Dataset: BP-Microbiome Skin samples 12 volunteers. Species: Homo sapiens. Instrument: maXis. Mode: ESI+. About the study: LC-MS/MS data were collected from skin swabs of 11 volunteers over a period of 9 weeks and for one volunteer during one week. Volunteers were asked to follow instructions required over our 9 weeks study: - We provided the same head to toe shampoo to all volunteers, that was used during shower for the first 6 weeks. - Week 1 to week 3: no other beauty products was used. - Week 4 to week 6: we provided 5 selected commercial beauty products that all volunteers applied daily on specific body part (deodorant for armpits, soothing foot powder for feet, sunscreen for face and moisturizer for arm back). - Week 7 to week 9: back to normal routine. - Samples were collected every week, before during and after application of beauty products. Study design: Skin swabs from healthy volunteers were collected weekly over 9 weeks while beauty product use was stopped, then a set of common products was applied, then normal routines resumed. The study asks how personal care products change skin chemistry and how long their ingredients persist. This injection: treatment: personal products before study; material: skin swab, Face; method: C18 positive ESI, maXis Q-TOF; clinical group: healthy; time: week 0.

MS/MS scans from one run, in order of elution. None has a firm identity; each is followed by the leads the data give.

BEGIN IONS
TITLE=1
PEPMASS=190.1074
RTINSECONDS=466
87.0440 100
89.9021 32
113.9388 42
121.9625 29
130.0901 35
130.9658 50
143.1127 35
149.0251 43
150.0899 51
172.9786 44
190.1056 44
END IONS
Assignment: Tentative composition C8H16NO4+. Much of the strong signal is not assigned to this ion.

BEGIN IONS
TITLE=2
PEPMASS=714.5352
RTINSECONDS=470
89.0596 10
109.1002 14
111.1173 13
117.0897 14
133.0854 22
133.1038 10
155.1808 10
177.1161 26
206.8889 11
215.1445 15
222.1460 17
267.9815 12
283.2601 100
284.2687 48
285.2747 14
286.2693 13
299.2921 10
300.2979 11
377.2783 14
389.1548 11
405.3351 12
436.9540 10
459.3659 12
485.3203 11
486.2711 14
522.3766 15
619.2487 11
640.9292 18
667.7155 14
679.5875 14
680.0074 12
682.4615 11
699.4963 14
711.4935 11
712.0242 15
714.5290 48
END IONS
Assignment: The ion is C36H76NO12+. This scan alone may not settle the call.

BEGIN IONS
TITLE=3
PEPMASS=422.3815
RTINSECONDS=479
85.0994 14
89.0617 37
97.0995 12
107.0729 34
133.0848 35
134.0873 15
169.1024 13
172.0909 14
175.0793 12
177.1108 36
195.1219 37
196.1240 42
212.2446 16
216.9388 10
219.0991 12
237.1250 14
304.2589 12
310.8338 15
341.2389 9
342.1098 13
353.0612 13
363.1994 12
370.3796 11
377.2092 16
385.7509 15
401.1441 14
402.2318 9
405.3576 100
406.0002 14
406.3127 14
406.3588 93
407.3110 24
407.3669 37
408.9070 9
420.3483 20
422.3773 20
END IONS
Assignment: Tentative composition C23H52NO5+. This scan alone may not settle the call. Much of the strong signal is not assigned to this ion.

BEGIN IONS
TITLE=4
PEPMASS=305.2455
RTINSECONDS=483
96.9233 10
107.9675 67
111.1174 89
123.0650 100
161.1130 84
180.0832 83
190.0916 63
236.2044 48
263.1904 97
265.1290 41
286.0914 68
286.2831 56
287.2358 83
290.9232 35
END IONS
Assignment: The ion is C18H34NaO2+. This ion alone may not settle the call. Much of the strong signal is not assigned to this ion.

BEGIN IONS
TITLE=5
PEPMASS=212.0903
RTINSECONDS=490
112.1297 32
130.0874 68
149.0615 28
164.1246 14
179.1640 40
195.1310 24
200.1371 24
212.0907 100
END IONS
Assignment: Tentative composition C8H15NNaO4+. This ion alone may not settle the call.

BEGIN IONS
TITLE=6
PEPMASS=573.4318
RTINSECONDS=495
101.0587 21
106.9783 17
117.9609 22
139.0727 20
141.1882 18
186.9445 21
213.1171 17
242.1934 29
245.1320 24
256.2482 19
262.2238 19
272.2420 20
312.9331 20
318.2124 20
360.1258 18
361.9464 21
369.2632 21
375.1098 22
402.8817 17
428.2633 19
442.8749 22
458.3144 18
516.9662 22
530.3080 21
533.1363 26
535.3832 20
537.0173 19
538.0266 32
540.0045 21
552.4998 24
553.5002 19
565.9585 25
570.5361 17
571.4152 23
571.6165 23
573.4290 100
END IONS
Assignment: The ion is C30H62NaO8+. This ion alone may not settle the call. Much of the strong signal is not assigned to this ion.

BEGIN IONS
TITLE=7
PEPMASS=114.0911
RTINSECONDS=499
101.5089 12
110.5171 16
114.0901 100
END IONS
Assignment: Tentative composition C6H12NO+. This scan alone may not settle the call.

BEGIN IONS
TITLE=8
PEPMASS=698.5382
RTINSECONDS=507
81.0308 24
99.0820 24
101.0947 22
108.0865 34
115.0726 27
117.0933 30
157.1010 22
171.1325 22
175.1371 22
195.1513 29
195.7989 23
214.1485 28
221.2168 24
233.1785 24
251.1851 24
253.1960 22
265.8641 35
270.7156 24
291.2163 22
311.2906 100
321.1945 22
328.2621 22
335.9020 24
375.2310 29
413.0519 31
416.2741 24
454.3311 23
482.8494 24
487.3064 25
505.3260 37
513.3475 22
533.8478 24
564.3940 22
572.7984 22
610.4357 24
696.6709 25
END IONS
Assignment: Tentative composition C36H76NO11+. This scan alone may not settle the call. Much of the strong signal is not assigned to this ion.

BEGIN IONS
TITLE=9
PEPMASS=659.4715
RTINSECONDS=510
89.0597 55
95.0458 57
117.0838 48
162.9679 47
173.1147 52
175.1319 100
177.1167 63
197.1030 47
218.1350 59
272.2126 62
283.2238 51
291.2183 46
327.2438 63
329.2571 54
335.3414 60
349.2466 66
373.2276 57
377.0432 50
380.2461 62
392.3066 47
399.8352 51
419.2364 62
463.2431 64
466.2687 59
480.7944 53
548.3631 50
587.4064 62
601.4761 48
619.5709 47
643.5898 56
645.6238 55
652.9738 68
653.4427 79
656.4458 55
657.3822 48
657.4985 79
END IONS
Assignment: Tentative composition C34H68NaO10+. This ion alone may not settle the call. Much of the strong signal is not assigned to this ion.

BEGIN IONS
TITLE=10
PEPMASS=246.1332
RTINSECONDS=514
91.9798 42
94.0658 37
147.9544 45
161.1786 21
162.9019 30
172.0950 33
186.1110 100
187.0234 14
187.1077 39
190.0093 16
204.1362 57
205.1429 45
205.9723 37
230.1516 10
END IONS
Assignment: Tentative composition C11H20NO5+. This ion alone may not settle the call.

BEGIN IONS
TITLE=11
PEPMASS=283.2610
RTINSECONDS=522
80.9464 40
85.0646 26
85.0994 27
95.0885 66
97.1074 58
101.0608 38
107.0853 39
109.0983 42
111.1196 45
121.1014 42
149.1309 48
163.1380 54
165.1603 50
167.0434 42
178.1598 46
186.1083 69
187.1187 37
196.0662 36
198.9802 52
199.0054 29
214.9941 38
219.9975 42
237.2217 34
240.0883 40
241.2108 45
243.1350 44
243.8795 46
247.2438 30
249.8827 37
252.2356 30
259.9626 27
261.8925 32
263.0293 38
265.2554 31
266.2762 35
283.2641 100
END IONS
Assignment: The ion is C18H35O2+. This scan alone may not settle the call. Much of the strong signal is not assigned to this ion.

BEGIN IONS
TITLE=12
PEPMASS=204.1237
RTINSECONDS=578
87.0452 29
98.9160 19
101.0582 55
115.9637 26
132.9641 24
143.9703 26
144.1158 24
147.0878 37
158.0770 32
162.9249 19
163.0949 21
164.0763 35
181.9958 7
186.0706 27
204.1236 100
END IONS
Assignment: Tentative composition C9H18NO4+. This spectrum alone may not be enough to confirm it.

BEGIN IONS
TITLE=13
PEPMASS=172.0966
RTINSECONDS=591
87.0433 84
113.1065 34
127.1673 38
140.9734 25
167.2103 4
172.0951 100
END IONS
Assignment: Tentative composition C8H14NO3+.

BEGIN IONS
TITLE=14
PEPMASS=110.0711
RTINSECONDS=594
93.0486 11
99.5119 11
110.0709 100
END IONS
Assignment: Tentative composition C5H8N3+. This scan alone may not settle the call.
